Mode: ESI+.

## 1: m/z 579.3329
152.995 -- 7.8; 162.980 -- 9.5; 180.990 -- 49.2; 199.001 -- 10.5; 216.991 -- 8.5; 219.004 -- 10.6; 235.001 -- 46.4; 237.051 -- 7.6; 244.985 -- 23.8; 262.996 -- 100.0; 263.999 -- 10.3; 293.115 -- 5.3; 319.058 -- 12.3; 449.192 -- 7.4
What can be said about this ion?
Likely formula C28H51O10P ([M+H]+, ion C28H52O10P+). A better scan would help confirm this. Eluted at 8.2 min.
Possible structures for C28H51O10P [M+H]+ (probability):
CCCCOC(=O)CC(C(=O)OCCCC)P(=O)(OCCCC)C(CC(=O)OCCCC)C(=O)OCCCC (in silico) 0.13
none of these 0.87
Annotated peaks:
152.995 C3H6O5P+
162.980 C4H4O5P+
180.990 C4H6O6P+
216.991 C7H6O6P+
219.004 C7H8O6P+
237.051 C8H14O6P+
244.985 C8H6O7P+
449.192 C20H34O9P+

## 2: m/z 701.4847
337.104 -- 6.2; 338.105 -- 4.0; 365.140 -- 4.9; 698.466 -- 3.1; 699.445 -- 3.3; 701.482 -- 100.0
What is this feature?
Best ion formula, uncertain: C36H70NaO11+. A better scan would help confirm this. Eluted at 8.5 min.

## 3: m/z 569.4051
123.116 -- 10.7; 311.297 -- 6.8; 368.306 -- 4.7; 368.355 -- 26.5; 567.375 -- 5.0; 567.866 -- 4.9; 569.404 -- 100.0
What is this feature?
Ion formula C30H58NaO8+; adduct and structure open. Another ion of the same compound would help confirm this. Eluted at 8.5 min.

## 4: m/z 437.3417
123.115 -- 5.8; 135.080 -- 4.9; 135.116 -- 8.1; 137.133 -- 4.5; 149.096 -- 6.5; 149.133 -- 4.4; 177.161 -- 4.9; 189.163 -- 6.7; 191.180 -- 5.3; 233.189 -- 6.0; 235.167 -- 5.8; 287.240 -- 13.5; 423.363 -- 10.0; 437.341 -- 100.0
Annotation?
Ion formula C30H45O2+; adduct and structure open. A better scan would help confirm this. Eluted at 8.9 min.
Possible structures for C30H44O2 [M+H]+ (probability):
CC1CCC2(C)CCC3(C)C(=CC(=O)C4C5(C)C=CC(=O)C(C)(C)C5CCC43C)C2C1C (in silico) 0.05
CC1(C)CCC2(C)CCC3(C)C(C(=O)C=C4C5(C)C=CC(=O)C(C)(C)C5CCC43C)C2C1 0.05
CC1(C)CCC2(C)CCC3(C)C(=CC(=O)C4C5(C)C=CC(=O)C(C)(C)C5CCC43C)C2C1 (in silico) 0.03
none of these 0.87
Annotated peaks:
123.115 C9H15+
135.080 C9H11O+
135.116 C10H15+
137.133 C10H17+
149.096 C10H13O+
149.133 C11H17+
189.163 C14H21+
191.180 C14H23+
233.189 C16H25O+
235.167 C15H23O2+
287.240 C20H31O+
437.341 C30H45O2+ (precursor)

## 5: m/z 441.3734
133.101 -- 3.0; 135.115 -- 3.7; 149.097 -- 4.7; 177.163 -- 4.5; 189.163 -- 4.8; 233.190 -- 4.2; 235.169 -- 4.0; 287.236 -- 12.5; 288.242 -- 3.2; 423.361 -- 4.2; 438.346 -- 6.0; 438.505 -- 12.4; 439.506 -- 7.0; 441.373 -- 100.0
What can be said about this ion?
Likely formula C30H48O2 ([M+H]+, ion C30H49O2+). A better scan would help confirm this. Eluted at 8.9 min.
Possible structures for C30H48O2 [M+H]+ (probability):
11-oxo-alpha-amyrin, CC1CCC2(C)CCC3(C)C(=CC(=O)C4C5(C)CCC(O)C(C)(C)C5CCC43C)C2C1C 0.12
11-oxo-beta-amyrin, CC1(C)CCC2(C)CCC3(C)C(=CC(=O)C4C5(C)CCC(O)C(C)(C)C5CCC43C)C2C1 0.10
none of these 0.78
Annotated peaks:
133.101 C10H13+
135.115 C10H15+
149.097 C10H13O+
177.163 C13H21+
189.163 C14H21+
233.190 C16H25O+
235.169 C15H23O2+
287.236 C20H31O+
423.361 C30H47O+ (H2O lost)
441.373 C30H49O2+ (precursor)

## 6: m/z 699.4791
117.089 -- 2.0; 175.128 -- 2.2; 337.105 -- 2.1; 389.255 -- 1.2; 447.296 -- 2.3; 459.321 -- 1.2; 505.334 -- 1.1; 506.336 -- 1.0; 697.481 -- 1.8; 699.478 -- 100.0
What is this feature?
Best ion formula, uncertain: C38H69NO8P+. What was isolated is the M+1 isotope of that ion. Eluted at 9.0 min.

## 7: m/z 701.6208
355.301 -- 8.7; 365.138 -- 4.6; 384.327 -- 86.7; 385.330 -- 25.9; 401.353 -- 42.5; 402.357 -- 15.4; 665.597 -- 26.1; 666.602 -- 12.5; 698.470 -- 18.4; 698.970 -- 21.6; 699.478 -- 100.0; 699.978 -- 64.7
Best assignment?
Best ion formula, uncertain: C44H81N2O4+. Eluted at 9.1 min.

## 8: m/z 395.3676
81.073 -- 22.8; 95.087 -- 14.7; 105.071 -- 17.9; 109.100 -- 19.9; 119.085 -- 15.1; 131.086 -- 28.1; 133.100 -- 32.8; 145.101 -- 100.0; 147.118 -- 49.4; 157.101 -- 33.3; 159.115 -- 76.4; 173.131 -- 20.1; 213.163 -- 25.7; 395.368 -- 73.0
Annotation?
Best ion formula, uncertain: C29H47+. Class: Steroids and steroid derivatives. Eluted at 9.2 min.
Possible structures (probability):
Ikshusterol, CCC(CCC(C)C1CCC2C3C(O)C=C4CC(O)CCC4(C)C3CCC12C)C(C)C as [M+H-2H2O]+ 0.19
Stigmast-4-ene-3,6-diol, CCC(CCC(C)C1CCC2C3CC(O)C4=CC(O)CCC4(C)C3CCC12C)C(C)C as [M+H-2H2O]+ 0.04
CCC(CCC(C)C1CCC2C3C=CC4=CC=CCC4(C)C3CCC12C)C(C)C as [M+H]+ 0.04
none of these 0.73
Annotated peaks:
95.087 C7H11+
105.071 C8H9+
109.100 C8H13+
119.085 C9H11+
131.086 C10H11+
133.100 C10H13+
145.101 C11H13+
147.118 C11H15+
157.101 C12H13+
159.115 C12H15+
173.131 C13H17+
213.163 C16H21+
395.368 C29H47+ (precursor)

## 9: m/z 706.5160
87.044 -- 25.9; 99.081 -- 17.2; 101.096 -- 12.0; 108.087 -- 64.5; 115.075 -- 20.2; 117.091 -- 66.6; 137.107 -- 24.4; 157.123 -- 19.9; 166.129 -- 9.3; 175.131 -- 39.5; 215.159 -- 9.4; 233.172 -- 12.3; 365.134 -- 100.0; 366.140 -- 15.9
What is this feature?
Best ion formula, uncertain: C41H73NO6P+. Another ion of the same compound would help confirm this. Eluted at 9.2 min.

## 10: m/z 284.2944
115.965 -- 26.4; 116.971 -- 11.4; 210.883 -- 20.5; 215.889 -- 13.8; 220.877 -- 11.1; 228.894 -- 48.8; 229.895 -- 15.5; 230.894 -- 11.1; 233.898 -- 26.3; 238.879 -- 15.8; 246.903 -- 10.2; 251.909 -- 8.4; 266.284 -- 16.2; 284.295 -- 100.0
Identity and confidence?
Ion formula C18H38NO+; adduct and structure open. A better scan would help confirm this. Some main peaks are unassigned, so the spectrum may be mixed. Eluted at 9.3 min.

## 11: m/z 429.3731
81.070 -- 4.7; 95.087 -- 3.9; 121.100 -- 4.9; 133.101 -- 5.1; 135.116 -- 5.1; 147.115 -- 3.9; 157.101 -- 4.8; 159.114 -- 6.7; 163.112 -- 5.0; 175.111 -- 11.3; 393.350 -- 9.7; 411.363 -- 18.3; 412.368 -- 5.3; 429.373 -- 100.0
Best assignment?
[M+H]+ of C29H48O2; a weak lead is CCC(CCC(C)C1CCC2C3C(=O)C=C4CC(O)CCC4(C)C3CCC12C)C(C)C or something close to it. Class: Steroids and steroid derivatives. Eluted at 9.4 min.
Possible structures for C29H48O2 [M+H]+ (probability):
CCC(CCC(C)C1CCC2C3C(=O)C=C4CC(O)CCC4(C)C3CCC12C)C(C)C 0.24
6alpha-hydroxystigmast-4-en-3-one, CCC(CCC(C)C1CCC2C3CC(O)C4=CC(=O)CCC4(C)C3CCC12C)C(C)C 0.10
CCC(CCC(C)C1CCC2C3C(C=O)=C4CC(O)CCC4(C)C3CCC12C)C(C)C 0.05
none of these 0.61
Annotated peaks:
81.070 C6H9+
95.087 C7H11+
121.100 C9H13+
133.101 C10H13+
135.116 C10H15+
147.115 C11H15+
157.101 C12H13+
163.112 C11H15O+
175.111 C12H15O+
393.350 C29H45+ (2 H2O lost)
411.363 C29H47O+ (H2O lost)
429.373 C29H49O2+ (precursor)

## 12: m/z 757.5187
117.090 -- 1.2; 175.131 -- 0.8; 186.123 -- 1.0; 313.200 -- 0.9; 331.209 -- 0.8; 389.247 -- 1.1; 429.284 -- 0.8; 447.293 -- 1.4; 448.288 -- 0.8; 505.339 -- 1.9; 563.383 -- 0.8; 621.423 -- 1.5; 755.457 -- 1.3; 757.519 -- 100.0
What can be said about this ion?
Best ion formula, uncertain: C42H75N2NaO6P+. Another ion of the same compound would help confirm this. Eluted at 9.4 min.
Annotated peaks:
117.090 C6H13O2+
175.131 C9H19O3+
757.519 C42H75N2NaO6P+ (precursor)

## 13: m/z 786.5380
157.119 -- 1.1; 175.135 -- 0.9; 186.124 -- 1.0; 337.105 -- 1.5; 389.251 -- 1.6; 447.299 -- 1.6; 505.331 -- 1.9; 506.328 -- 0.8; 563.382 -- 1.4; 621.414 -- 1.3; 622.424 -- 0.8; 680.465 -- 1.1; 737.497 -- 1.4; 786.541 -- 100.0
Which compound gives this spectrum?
Probably PC O-36:6, C44H78NO7P, as [M+Na]+. Another ion of the same compound would help confirm this. Eluted at 9.6 min.
Annotated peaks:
186.124 C11H17NNa+
786.541 C44H78NNaO7P+ (precursor)

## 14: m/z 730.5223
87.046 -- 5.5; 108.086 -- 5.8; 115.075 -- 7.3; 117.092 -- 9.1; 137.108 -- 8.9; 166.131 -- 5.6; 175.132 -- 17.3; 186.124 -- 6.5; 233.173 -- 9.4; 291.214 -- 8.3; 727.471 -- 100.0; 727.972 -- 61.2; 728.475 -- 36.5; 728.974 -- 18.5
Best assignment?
Best ion formula, uncertain: C36H76NO13+. Some main peaks are unassigned, so the spectrum may be mixed. Eluted at 9.6 min.

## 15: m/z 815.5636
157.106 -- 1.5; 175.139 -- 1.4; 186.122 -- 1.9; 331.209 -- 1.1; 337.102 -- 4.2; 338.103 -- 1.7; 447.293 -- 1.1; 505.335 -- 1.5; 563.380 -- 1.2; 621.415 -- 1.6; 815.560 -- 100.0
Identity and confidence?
Best ion formula, uncertain: C46H81NaO8P+. Another ion of the same compound would help confirm this. Eluted at 9.8 min.

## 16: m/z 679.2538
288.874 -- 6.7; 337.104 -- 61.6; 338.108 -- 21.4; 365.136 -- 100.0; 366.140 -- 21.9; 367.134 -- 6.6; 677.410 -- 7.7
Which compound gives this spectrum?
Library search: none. Formula candidates: C40H39O10+ (85% of fragment height). Eluted at 10.5 min.

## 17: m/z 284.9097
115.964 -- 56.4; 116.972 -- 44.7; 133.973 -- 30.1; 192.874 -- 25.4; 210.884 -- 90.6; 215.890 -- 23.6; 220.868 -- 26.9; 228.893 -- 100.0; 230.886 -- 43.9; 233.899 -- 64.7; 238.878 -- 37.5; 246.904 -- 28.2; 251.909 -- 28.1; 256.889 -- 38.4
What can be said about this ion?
Likely inorganic or metal-containing ion. Eluted at 10.5 min.

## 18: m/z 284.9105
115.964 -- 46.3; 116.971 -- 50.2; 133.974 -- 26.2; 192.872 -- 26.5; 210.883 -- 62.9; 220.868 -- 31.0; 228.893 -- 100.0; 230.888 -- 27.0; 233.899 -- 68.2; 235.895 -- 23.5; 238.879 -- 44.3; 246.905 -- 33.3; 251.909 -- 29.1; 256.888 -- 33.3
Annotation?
Likely inorganic or metal-containing ion. Eluted at 11.0 min.

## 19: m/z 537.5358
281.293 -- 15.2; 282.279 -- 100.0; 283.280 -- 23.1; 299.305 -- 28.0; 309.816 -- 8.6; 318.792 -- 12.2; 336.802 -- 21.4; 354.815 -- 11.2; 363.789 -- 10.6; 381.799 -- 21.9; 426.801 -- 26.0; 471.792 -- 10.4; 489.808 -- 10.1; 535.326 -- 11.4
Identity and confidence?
[M+H]+ of C34H68N2O2; a weak lead is N-[2-(hexadecanoylamino)ethyl]hexadecanamide, CCCCCCCCCCCCCCCC(=O)NCCNC(=O)CCCCCCCCCCCCCCC or something close to it. Some main peaks are unassigned, so the spectrum may be mixed. Eluted at 11.3 min.

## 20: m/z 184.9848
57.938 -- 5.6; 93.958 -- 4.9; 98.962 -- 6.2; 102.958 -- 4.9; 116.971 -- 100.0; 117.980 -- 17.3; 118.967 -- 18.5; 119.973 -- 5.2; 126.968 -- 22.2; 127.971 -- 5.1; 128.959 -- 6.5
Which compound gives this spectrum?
Likely inorganic or metal-containing ion. Eluted at 11.5 min.

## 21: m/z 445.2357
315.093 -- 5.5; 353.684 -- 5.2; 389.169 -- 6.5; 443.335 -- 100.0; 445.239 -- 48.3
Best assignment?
Best ion formula, uncertain: C20H39NaO7P+. Another ion of the same compound would help confirm this. Some main peaks are unassigned, so the spectrum may be mixed. Eluted at 11.6 min.

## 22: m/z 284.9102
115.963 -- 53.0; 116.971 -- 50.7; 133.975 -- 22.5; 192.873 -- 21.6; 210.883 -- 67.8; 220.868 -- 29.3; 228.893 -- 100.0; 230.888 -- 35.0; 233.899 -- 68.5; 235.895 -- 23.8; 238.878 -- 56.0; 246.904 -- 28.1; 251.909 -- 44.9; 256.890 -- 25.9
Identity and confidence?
Likely inorganic or metal-containing ion. Eluted at 11.6 min.

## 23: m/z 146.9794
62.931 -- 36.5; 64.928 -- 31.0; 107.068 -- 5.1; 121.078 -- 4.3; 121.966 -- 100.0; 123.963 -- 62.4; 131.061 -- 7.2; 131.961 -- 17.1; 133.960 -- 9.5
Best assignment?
Likely inorganic or metal-containing ion. Eluted at 12.1 min.

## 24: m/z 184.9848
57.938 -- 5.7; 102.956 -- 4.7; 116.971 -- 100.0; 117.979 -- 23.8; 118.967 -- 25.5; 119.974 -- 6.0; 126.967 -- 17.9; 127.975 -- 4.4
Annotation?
Likely inorganic or metal-containing ion. Eluted at 12.2 min.

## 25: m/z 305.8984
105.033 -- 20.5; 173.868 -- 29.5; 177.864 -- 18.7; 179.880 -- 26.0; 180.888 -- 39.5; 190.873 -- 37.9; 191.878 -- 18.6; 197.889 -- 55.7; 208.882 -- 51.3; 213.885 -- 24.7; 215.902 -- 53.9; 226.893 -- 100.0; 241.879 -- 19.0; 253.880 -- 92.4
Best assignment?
Likely inorganic or metal-containing ion. Eluted at 12.4 min.

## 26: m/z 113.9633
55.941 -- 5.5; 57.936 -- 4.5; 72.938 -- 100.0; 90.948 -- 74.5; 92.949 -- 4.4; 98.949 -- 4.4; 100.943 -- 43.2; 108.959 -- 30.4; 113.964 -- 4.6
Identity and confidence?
Likely inorganic or metal-containing ion. Eluted at 12.4 min.

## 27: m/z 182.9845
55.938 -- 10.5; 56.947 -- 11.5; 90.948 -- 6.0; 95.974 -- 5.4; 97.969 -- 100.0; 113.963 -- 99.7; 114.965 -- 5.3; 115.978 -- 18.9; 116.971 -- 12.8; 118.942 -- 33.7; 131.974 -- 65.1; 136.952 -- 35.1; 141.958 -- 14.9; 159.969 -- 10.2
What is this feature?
Likely inorganic or metal-containing ion. Eluted at 12.4 min.

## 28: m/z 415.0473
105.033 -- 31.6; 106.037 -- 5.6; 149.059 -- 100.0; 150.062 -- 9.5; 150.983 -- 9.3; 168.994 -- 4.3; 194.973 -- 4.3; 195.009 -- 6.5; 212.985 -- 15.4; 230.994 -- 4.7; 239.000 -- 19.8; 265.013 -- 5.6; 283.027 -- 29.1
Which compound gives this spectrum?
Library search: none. Formula candidates: C17H17Cl2N2O6+ (97% of fragment height); C15H15N2O10S+ (100% of fragment height). Eluted at 12.4 min.

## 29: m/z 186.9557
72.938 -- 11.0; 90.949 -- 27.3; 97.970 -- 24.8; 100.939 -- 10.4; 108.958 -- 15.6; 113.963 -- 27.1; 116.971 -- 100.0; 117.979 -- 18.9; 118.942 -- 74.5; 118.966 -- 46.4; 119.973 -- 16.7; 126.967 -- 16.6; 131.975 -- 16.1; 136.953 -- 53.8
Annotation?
Likely inorganic or metal-containing ion. Eluted at 12.5 min.

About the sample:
Sample origin: Homo sapiens
Acquired on: maXis
Preparation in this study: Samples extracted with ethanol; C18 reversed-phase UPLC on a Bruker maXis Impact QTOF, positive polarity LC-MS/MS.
Clinical group: healthy late preterm infant
Material: skin swab
Method: C18 RP-UPLC maXis Impact positive mode
MassIVE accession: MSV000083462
